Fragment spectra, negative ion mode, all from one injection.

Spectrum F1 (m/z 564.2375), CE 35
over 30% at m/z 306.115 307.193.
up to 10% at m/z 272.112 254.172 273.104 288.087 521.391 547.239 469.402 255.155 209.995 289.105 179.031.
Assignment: Ranked ion formulas (unconfirmed): C27H38N3O8S- (score 0.14, explains 81%). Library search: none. Retention time: 61.9 min.

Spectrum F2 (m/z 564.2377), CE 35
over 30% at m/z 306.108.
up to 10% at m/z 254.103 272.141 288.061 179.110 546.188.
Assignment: Ranked ion formulas (unconfirmed): C27H38N3O8S- (score 0.12, explains 89%). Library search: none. Retention time: 61.8 min.

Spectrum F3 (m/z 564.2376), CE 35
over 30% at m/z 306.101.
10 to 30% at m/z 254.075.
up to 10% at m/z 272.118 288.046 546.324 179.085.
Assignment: Ranked ion formulas (unconfirmed): C27H38N3O8S- (score 0.30, explains 89%). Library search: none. Retention time: 62.1 min.

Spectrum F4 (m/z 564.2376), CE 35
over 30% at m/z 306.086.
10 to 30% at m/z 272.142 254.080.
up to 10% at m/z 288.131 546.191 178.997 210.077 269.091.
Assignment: Ranked ion formulas (unconfirmed): C28H39NO9P- (score 0.28, explains 89%). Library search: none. Retention time: 62.0 min.

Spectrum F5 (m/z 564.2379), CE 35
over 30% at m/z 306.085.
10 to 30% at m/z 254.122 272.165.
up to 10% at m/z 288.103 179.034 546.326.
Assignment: Ranked ion formulas (unconfirmed): C27H38N3O8S- (score 0.42, explains 93%). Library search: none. Retention time: 62.2 min.

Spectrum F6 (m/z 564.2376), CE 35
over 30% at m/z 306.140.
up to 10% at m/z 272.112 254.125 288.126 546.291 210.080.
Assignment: Ranked ion formulas (unconfirmed): C27H38N3O8S- (score 0.25, explains 88%). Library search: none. Retention time: 62.0 min.

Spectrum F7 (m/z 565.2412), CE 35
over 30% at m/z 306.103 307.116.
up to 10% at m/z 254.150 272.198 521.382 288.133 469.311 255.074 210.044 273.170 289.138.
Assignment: No confident formula. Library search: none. Retention time: 61.9 min.

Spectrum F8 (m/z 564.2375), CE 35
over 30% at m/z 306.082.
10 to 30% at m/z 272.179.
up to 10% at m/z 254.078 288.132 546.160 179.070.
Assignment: No confident formula. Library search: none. Retention time: 62.0 min.

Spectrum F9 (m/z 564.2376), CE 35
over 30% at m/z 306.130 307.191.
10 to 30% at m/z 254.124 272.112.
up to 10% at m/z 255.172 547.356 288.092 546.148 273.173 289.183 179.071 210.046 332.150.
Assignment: Ranked ion formulas (unconfirmed): C27H38N3O8S- (score 0.13, explains 77%). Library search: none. Retention time: 62.1 min.

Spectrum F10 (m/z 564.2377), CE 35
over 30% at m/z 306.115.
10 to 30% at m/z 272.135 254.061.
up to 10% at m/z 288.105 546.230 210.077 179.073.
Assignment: Ranked ion formulas (unconfirmed): C27H38N3O8S- (score 0.43, explains 100%). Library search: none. Retention time: 62.3 min.

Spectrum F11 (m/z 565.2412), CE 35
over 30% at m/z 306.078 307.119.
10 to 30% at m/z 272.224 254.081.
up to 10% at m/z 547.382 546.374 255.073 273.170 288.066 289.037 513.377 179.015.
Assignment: No confident formula. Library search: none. Retention time: 62.1 min.

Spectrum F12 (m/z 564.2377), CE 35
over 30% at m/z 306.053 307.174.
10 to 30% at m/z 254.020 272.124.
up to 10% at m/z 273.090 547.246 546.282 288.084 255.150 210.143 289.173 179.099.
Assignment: Ranked ion formulas (unconfirmed): C27H38N3O8S- (score 0.09, explains 67%). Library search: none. Retention time: 62.3 min.

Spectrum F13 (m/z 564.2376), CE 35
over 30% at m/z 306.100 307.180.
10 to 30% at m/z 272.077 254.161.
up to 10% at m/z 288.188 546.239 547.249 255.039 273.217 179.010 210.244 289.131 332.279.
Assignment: Ranked ion formulas (unconfirmed): C27H38N3O8S- (score 0.11, explains 68%). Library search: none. Retention time: 62.0 min.

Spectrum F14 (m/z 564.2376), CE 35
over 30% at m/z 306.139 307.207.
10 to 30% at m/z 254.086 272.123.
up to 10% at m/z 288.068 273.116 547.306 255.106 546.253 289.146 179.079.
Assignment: Ranked ion formulas (unconfirmed): C27H38N3O8S- (score 0.16, explains 73%). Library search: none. Retention time: 62.2 min.

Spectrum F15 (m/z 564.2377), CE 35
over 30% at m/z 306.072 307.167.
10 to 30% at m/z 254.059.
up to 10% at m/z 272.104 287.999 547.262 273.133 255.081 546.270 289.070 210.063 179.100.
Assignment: Ranked ion formulas (unconfirmed): C27H38N3O8S- (score 0.19, explains 75%). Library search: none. Retention time: 62.3 min.

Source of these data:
Listed for the study as a whole: Petroselinum crispum, blank sample
Instrument: LTQ-FT (Thermo Fisher Scientific)
Sample: organism: Petroselinum crispum; treatment: cultivation shelf grown; cultivar: Paramount
Project: LC-MS analysis of parsley
